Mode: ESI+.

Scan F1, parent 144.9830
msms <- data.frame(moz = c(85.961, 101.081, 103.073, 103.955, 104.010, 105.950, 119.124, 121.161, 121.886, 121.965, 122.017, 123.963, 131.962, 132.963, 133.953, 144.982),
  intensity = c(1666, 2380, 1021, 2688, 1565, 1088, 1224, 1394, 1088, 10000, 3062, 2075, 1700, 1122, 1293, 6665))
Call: Probably not a sample metabolite as such: iron adduct ion, FeC3H7NO2+. A better scan would help confirm this. Elutes at 6.4 min.

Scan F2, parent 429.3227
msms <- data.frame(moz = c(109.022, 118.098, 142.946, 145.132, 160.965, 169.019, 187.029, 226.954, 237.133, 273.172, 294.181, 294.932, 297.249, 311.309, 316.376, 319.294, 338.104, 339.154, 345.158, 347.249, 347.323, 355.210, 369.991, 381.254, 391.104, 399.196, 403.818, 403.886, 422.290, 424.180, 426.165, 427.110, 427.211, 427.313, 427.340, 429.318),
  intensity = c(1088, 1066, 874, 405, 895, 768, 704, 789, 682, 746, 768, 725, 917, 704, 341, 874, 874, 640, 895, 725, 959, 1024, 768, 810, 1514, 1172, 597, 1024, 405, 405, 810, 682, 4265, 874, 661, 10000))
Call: Ion formula probably C22H46NaO6+. This ion alone may not settle the call. Elutes at 6.8 min.

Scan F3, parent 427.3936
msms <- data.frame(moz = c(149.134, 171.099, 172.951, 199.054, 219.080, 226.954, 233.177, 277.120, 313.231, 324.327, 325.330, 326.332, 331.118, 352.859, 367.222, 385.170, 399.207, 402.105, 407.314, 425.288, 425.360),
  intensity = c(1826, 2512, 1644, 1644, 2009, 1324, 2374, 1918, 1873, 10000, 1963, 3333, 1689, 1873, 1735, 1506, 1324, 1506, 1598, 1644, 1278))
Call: The ion is C25H51N2O3+. A better scan would help confirm this. Much of the strong signal is not assigned to this ion. Elutes at 6.5 min.

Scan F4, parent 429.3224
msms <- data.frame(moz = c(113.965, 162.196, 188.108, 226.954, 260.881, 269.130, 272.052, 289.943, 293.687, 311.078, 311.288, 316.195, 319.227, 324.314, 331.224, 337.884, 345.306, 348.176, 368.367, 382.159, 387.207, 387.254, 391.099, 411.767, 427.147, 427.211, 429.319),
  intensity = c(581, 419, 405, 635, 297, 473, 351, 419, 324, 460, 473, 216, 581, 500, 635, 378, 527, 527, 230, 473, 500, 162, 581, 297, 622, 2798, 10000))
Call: Ion formula probably C22H46NaO6+. This ion alone may not settle the call. Elutes at 6.8 min.

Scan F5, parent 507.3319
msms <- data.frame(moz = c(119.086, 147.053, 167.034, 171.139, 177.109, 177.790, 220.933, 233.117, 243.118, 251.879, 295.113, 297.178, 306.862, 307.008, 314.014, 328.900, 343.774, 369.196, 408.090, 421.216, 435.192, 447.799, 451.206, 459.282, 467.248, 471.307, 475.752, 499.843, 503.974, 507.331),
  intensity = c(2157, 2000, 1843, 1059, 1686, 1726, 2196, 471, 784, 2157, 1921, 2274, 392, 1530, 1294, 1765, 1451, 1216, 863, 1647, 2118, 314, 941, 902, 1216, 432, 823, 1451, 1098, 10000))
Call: Losses from the precursor: 2 H2O to 471.307. Elutes at 6.5 min.

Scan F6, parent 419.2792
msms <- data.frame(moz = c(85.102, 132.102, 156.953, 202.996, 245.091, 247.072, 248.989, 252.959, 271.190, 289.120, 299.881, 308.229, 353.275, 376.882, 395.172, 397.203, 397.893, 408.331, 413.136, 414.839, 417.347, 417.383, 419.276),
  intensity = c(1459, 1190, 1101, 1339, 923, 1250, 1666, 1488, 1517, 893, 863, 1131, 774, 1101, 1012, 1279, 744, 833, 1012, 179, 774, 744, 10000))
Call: No annotation. Elutes at 6.6 min.

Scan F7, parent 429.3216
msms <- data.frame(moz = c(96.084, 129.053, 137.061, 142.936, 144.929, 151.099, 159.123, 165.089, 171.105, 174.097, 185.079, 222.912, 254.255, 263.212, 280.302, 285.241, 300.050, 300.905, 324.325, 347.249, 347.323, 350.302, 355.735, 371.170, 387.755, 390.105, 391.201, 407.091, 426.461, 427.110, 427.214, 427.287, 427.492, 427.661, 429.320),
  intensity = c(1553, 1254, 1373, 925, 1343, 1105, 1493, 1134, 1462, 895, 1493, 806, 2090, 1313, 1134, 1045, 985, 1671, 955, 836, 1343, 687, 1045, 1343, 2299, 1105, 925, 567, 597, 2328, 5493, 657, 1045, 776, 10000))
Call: Unassigned. Elutes at 6.8 min.

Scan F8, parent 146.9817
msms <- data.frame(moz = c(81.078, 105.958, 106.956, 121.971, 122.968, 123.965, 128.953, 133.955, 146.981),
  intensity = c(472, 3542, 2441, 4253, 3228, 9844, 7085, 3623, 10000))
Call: Likely inorganic or metal-containing ion. Elutes at 6.7 min.

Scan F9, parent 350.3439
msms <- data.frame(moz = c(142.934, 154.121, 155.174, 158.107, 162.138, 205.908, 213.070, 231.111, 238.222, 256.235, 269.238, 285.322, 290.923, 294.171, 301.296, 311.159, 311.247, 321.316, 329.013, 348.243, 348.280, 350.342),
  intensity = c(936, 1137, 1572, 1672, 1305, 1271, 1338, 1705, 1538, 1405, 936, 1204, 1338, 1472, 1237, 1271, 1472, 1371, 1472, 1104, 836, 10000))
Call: Ion formula probably C23H44NO+. A better scan would help confirm this. Much of the strong signal is not assigned to this ion. Elutes at 6.4 min.

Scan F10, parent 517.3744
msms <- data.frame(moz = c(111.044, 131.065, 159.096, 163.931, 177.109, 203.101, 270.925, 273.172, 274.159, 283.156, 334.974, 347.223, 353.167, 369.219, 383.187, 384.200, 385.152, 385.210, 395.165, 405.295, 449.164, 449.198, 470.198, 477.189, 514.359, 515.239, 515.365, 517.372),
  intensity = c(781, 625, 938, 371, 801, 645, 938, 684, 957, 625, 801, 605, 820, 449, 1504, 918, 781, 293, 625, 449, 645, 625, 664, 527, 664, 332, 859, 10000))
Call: Ion formula probably C26H54NaO8+. This ion alone may not settle the call. Elutes at 6.7 min.

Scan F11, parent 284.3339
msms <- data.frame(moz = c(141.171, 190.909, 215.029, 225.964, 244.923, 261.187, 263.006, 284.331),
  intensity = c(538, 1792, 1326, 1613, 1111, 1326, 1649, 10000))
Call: Ion formula probably C19H42N+. Elutes at 6.4 min.

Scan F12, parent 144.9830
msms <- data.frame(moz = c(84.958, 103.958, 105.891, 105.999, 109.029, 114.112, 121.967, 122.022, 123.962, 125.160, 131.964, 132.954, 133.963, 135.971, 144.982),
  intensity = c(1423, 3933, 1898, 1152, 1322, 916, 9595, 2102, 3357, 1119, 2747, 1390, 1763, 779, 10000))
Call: Likely inorganic or metal-containing ion. Elutes at 6.7 min.

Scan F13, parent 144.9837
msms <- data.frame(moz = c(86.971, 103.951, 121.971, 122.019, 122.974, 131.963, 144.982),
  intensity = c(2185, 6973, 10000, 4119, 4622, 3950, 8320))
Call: Probably not a sample metabolite as such: iron adduct ion, FeC3H7NO2+. A better scan would help confirm this. Elutes at 6.6 min.

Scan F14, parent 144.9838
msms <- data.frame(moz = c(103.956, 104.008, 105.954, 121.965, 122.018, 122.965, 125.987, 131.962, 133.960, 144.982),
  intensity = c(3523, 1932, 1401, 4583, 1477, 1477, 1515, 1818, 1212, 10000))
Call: Likely inorganic or metal-containing ion. Elutes at 7.0 min.

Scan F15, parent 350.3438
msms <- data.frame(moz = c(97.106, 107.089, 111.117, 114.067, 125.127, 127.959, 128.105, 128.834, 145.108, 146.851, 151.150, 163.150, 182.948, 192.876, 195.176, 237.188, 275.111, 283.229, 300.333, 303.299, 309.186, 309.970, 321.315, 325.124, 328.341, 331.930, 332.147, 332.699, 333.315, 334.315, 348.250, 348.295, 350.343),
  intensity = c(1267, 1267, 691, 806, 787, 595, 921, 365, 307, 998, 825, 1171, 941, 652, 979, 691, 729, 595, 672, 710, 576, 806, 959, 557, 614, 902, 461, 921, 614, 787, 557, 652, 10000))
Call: Ion formula probably C23H44NO+. A better scan would help confirm this. Elutes at 6.4 min.

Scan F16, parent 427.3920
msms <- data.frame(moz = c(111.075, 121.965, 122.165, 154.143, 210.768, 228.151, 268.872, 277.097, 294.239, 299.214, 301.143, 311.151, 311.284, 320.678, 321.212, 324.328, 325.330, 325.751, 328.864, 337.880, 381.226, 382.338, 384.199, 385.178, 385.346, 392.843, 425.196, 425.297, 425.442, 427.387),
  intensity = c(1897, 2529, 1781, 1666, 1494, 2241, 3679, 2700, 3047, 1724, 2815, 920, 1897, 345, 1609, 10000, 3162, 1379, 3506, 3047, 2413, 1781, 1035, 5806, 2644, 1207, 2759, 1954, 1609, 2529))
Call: The ion is C25H51N2O3+. A better scan would help confirm this. Much of the strong signal is not assigned to this ion. Elutes at 6.5 min.

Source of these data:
Organism or sample type: Homo sapiens
Mass spectrometer: maXis
Study design: Skin molecules were sampled by swabbing the hands of volunteers and their mobile phones to test whether traces of a person can be detected on objects. Runs cover several hand samples per volunteer plus one phone sample.
Clinical group: healthy
Method: C18 reverse phase, ESI positive, maXis
Extract: ethanol-water (1:1)
Material: hand skin swab
Dataset: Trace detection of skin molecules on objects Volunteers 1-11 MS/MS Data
